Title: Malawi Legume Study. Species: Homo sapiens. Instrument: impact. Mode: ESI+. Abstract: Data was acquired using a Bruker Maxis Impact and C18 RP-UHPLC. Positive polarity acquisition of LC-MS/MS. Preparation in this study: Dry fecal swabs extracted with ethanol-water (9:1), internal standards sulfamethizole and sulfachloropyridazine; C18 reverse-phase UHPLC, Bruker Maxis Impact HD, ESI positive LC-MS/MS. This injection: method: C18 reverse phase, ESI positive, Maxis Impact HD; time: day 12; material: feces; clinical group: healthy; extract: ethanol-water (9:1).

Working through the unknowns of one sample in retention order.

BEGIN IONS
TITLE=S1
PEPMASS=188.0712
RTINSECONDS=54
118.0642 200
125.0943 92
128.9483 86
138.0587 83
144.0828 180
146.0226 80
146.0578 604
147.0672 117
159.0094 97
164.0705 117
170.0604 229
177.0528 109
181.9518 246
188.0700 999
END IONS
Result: Ion formula C11H10NO2+; adduct and structure open.

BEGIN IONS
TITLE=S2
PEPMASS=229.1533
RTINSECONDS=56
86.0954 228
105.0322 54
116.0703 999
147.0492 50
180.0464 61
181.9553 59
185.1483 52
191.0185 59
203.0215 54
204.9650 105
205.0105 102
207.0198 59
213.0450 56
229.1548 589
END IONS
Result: C11H21N2O3+; most likely C11H20N2O3 as [M+H]+. No structure assigned. This scan alone may not settle the call.
Ranked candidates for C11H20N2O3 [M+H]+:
- H-Ile-Pro-OH, CCC(C)C(N)C(=O)N1CCCC1C(=O)O: 0.07
- Leucylproline, CC(C)CC(N)C(=O)N1CCCC1C(=O)O: 0.06
- not listed: 0.87
Annotated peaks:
- 86.0954: C5H12N+
- 116.0703: C5H10NO2+
- 229.1548: precursor

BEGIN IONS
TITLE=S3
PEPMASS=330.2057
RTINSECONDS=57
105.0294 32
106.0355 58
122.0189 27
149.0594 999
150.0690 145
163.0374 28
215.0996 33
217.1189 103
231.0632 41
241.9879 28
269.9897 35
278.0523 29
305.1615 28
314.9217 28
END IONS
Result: Ion formula probably C20H28NO3+.
Annotated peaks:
- 149.0594: C9H9O2+

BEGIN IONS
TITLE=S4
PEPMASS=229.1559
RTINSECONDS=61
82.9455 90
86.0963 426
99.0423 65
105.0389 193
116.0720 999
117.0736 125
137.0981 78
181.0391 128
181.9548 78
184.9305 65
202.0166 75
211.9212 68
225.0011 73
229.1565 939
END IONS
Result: C11H21N2O3+; most likely C11H20N2O3 as [M+H]+. No structure assigned. Likely class: Carboxylic acids and derivatives.
Ranked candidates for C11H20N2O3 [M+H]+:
- H-Ile-Pro-OH, CCC(C)C(N)C(=O)N1CCCC1C(=O)O: 0.14
- Leucylproline, CC(C)CC(N)C(=O)N1CCCC1C(=O)O: 0.07
- not listed: 0.79
Annotated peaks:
- 86.0963: C5H12N+
- 116.0720: C5H10NO2+
- 229.1565: precursor

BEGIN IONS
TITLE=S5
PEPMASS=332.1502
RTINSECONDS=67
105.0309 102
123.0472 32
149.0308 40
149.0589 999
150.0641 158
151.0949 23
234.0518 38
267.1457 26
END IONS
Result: Ion formula probably C18H22NO5+. This ion alone may not settle the call.
Annotated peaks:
- 149.0589: C9H9O2+

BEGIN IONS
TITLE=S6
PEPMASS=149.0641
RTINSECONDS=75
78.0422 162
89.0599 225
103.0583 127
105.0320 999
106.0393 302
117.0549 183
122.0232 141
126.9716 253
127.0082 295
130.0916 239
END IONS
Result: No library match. Formula: undetermined. Neutral losses: CH2O2 to 103.0583. Fragments with one fitting formula: 89.0599 C4H9O2+. Often a marker: 89.0599 (polyethylene glycol unit); isomers are possible.

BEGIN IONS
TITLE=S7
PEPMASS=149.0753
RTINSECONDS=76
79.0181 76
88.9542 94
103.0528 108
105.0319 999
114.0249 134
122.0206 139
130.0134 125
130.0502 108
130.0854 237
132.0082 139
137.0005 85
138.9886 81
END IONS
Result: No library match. Formula: undetermined.

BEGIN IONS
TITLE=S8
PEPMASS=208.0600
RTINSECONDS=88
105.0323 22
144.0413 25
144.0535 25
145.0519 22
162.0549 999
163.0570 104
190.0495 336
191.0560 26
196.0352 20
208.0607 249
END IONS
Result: C10H10NO4+; most likely C10H9NO4 as [M+H]+. No structure assigned. This scan alone may not settle the call.
Ranked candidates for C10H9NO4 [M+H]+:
- 2-(6-hydroxy-2-oxo-1,3-dihydroindol-3-yl)acetic acid, O=C(O)CC1C(=O)Nc2cc(O)ccc21: 0.14
- 2-(5-hydroxy-2-oxo-1,3-dihydroindol-3-yl)acetic acid, O=C(O)CC1C(=O)Nc2ccc(O)cc21 (in silico): 0.05
- not listed: 0.81
Annotated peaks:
- 162.0549: C9H8NO2+ loss of CH2O2
- 190.0495: C10H8NO3+ loss of H2O
- 208.0607: precursor

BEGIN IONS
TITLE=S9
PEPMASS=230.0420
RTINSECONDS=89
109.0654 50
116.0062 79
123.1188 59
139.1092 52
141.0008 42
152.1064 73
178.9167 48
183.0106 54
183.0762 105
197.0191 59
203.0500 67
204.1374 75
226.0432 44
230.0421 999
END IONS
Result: Ion formula probably C10H9NNaO4+. This ion alone may not settle the call.

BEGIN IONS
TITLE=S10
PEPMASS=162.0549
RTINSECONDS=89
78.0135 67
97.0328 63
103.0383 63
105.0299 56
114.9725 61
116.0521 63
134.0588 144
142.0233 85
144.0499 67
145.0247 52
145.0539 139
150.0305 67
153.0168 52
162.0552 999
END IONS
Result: Ion formula C9H8NO2+; adduct and structure open.

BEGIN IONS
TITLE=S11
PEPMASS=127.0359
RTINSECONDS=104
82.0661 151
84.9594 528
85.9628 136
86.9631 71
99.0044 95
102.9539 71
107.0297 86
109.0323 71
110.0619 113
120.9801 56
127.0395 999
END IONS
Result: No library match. Formula: undetermined. Neutral losses: HF to 107.0297, C2H4 to 99.0044.

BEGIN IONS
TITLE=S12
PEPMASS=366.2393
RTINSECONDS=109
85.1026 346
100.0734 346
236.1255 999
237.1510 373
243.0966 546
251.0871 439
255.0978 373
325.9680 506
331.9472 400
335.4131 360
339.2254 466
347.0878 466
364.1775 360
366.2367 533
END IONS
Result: Ion formula C19H32N3O4+; adduct and structure open. This scan alone may not settle the call.

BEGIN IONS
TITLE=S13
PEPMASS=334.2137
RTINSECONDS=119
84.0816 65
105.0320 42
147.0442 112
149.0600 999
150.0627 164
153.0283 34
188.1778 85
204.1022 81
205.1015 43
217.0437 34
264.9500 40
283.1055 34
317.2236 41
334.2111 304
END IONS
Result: C18H28N3O3+; most likely C18H27N3O3 as [M+H]+. No structure assigned. This scan alone may not settle the call.
Annotated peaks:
- 84.0816: C5H10N+
- 147.0442: C9H7O2+
- 149.0600: C9H9O2+
- 204.1022: C12H14NO2+
- 205.1015: C16H13+
- 334.2111: precursor

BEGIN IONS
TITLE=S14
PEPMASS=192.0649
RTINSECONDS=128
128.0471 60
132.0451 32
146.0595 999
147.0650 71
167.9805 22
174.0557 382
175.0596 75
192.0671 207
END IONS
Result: [M+H]+ of C10H9NO3, probably (2-oxo-2,3-dihydro-1H-indol-3-yl)acetic acid, O=C(O)CC1C(O)=Nc2ccccc21. Likely class: Indoles and derivatives.
Ranked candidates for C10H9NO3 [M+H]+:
- (2-oxo-2,3-dihydro-1H-indol-3-yl)acetic acid, O=C(O)CC1C(O)=Nc2ccccc21: 0.78
- 4-hydroxy-1,2-dihydroquinoline-2-carboxylic acid, O=C(O)C1C=C(O)c2ccccc2N1: 0.03
- not listed: 0.19
Annotated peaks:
- 146.0595: C9H8NO+ loss of CH2O2
- 174.0557: C10H8NO2+ loss of H2O
- 192.0671: precursor

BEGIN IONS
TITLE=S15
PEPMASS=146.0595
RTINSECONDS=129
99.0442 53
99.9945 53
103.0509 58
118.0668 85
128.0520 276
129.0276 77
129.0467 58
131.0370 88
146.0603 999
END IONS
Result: Ion formula C9H8NO+; adduct and structure open. Possibly formed in the source.
